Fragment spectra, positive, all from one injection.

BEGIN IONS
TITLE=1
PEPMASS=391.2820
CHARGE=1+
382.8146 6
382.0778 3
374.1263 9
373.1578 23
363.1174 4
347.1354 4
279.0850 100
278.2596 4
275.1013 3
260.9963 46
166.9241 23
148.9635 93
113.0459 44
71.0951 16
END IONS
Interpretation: Ion formula probably C24H39O4+. A better scan would help confirm this. Much of the strong signal is not assigned to this ion. Retention time: 2.2 min.

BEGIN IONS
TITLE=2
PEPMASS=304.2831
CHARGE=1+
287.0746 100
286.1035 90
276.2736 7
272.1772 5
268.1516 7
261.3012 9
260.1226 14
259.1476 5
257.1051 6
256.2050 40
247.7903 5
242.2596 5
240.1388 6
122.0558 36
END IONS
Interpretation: The ion is C17H38NO3+. A better scan would help confirm this. Much of the strong signal is not assigned to this ion. Retention time: 2.5 min.

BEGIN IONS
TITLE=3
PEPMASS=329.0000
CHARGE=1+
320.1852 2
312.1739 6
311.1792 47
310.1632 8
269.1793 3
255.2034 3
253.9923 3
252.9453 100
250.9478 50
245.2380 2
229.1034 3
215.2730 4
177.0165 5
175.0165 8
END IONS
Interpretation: Likely inorganic or metal-containing ion. Retention time: 1.9 min.

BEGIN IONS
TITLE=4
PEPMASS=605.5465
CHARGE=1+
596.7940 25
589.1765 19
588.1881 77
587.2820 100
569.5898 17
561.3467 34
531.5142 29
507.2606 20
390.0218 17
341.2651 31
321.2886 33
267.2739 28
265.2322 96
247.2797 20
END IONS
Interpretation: The ion is C39H73O4+. A better scan would help confirm this. Much of the strong signal is not assigned to this ion. Retention time: 1.9 min.

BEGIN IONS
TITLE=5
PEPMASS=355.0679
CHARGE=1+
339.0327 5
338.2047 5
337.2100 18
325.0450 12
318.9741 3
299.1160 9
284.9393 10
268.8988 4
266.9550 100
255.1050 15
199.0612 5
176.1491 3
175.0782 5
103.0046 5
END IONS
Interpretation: Likely siloxane background ion. A better scan would help confirm this. Retention time: 2.2 min.

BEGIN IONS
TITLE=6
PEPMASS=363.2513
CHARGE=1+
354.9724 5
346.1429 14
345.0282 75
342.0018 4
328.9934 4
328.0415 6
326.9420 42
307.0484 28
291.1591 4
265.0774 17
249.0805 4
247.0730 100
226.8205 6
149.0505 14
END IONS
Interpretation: Ion formula probably C22H35O4+. A better scan would help confirm this. Much of the strong signal is not assigned to this ion. Retention time: 3.9 min.

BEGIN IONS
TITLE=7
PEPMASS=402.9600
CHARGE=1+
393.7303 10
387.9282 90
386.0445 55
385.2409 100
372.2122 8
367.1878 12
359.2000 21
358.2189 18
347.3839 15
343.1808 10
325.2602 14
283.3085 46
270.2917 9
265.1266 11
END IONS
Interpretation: Likely inorganic or metal-containing ion. A better scan would help confirm this. Retention time: 2.9 min.

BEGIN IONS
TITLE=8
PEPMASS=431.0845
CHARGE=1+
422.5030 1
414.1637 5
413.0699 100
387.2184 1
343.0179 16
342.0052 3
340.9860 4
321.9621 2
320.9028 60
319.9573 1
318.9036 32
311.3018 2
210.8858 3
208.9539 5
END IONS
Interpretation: Likely inorganic or metal-containing ion. A better scan would help confirm this. Retention time: 2.8 min.

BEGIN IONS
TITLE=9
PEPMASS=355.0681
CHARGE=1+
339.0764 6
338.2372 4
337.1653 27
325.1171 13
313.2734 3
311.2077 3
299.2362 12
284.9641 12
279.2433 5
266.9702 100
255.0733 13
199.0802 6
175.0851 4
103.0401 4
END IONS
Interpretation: Likely siloxane background ion. A better scan would help confirm this. Retention time: 3.2 min.

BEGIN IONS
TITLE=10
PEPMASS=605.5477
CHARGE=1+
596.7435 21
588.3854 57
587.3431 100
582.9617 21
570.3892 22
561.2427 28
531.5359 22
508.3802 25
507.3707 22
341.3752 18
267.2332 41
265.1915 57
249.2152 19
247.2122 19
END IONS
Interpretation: The ion is C39H73O4+. A better scan would help confirm this. Much of the strong signal is not assigned to this ion. Retention time: 3.1 min.

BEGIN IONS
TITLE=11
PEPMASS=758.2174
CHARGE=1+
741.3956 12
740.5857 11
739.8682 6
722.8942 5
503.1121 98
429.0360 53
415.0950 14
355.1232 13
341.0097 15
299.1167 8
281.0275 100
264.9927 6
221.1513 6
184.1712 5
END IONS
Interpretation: Likely siloxane background ion. A better scan would help confirm this. Retention time: 4.0 min.

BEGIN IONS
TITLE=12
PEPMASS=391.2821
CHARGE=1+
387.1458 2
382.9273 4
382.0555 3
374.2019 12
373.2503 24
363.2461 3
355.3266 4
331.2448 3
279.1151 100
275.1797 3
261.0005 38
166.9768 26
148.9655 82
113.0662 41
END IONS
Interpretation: Ion formula probably C24H39O4+. A better scan would help confirm this. Much of the strong signal is not assigned to this ion. Retention time: 3.3 min.

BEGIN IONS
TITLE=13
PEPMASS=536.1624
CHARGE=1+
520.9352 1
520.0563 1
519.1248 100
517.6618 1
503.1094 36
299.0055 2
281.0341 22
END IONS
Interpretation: Likely siloxane background ion. A better scan would help confirm this. Retention time: 3.4 min.

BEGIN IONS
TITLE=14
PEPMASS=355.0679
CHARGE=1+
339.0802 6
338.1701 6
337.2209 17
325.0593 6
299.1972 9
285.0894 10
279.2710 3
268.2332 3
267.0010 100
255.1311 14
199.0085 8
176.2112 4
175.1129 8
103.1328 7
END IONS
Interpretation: Likely siloxane background ion. A better scan would help confirm this. Retention time: 4.2 min.

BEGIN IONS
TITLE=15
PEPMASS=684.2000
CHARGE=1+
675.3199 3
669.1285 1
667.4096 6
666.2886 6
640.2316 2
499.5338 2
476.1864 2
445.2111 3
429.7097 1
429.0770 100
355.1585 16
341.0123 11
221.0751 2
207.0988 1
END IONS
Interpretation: Likely siloxane background ion. A better scan would help confirm this. Retention time: 2.6 min.

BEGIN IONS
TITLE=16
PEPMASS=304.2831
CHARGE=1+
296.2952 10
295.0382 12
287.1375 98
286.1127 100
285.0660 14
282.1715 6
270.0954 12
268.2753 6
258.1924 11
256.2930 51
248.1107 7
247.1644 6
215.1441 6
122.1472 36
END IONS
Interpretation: The ion is C17H38NO3+. A better scan would help confirm this. Much of the strong signal is not assigned to this ion. Retention time: 3.6 min.

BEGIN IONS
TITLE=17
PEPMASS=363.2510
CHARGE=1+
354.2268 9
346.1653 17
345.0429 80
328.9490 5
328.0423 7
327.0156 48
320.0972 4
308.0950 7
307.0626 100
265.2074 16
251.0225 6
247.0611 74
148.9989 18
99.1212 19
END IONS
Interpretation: Ion formula probably C22H35O4+. A better scan would help confirm this. Much of the strong signal is not assigned to this ion. Retention time: 2.5 min.

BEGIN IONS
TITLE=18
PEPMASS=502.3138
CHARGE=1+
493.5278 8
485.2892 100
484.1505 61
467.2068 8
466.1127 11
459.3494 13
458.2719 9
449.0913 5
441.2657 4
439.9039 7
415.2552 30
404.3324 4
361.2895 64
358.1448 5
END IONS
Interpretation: Ion formula probably C29H44NO6+. A better scan would help confirm this. Retention time: 2.5 min.

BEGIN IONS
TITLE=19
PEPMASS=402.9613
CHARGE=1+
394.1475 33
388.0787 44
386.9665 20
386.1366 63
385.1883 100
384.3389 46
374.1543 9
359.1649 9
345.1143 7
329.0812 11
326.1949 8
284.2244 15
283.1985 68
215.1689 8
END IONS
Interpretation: Likely inorganic or metal-containing ion. A better scan would help confirm this. Retention time: 1.8 min.

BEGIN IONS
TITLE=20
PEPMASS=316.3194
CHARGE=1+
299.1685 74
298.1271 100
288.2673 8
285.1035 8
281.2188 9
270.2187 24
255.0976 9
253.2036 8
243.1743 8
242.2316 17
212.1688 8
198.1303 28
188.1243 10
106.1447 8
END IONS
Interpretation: Ion formula probably C19H42NO2+. Much of the strong signal is not assigned to this ion. Retention time: 4.2 min.

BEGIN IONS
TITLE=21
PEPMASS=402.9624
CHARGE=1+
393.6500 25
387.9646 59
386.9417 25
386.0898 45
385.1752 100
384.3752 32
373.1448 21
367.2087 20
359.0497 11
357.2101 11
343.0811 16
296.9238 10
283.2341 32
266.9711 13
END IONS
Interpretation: Likely inorganic or metal-containing ion. A better scan would help confirm this. Retention time: 3.9 min.

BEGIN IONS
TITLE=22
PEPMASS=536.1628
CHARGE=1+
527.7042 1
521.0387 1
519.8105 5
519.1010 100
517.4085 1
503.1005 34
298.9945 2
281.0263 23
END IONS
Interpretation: Likely siloxane background ion. A better scan would help confirm this. Retention time: 2.3 min.

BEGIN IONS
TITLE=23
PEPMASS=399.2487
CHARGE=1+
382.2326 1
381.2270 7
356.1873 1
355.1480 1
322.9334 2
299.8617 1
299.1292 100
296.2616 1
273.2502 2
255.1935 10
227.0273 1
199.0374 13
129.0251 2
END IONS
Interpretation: The ion is C18H40O7P+. A better scan would help confirm this. Much of the strong signal is not assigned to this ion. Retention time: 3.9 min.

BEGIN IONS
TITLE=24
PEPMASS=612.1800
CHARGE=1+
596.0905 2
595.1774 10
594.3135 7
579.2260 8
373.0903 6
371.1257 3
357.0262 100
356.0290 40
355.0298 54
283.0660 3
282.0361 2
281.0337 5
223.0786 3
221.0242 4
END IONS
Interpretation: Likely siloxane background ion. A better scan would help confirm this. Retention time: 3.7 min.

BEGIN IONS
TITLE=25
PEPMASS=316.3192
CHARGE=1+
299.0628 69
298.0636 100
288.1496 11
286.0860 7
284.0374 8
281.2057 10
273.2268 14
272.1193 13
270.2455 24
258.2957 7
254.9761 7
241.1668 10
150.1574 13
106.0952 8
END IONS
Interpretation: Ion formula probably C19H42NO2+. Much of the strong signal is not assigned to this ion. Retention time: 2.0 min.

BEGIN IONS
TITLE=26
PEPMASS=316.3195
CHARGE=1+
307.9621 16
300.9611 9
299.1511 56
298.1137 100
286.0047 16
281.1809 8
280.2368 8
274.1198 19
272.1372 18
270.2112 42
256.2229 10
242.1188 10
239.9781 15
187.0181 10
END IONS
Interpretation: Ion formula probably C19H42NO2+. Much of the strong signal is not assigned to this ion. Retention time: 3.1 min.

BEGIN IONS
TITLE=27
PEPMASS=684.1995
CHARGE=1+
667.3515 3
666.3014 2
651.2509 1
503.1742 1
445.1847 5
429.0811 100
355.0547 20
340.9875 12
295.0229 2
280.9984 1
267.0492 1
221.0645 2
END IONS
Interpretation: Likely siloxane background ion. A better scan would help confirm this. Retention time: 3.6 min.

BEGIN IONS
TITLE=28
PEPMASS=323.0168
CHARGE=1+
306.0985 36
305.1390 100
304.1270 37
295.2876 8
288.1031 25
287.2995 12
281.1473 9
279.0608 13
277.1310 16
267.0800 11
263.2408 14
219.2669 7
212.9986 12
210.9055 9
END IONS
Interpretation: Ion formula probably C9H13N2O7P2+. A better scan would help confirm this. Much of the strong signal is not assigned to this ion. Retention time: 2.6 min.

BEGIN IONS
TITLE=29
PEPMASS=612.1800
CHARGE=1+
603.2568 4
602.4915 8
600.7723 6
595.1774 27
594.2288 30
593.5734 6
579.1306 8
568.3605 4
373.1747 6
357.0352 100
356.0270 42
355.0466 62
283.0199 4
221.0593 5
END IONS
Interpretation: Likely siloxane background ion. A better scan would help confirm this. Retention time: 2.7 min.

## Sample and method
Organism or sample type: Homo sapiens
Instrument: LTQ Orbitrap Velos
Study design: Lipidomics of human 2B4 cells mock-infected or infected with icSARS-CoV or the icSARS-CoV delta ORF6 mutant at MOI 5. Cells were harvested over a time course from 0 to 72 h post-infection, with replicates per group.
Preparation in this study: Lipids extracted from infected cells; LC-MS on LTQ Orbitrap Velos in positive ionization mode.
Sample: treatment: icSARS-CoV infection; time: 0 h post-infection; dose: MOI 5; material: cells; strain: 2B4; method: lipidomics, positive ionization, LTQ Orbitrap Velos
Study: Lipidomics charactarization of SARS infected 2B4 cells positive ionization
